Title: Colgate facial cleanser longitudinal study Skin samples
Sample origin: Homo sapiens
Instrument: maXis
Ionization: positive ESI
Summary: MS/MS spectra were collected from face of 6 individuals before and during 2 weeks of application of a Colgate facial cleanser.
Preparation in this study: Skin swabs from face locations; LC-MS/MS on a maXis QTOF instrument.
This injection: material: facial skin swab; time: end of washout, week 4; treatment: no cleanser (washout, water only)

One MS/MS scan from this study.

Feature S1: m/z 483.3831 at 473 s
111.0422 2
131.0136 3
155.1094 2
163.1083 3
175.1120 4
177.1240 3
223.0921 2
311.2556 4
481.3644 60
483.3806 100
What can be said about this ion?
Best ion formula, uncertain: C30H52NaO3+. This scan alone may not settle the call.
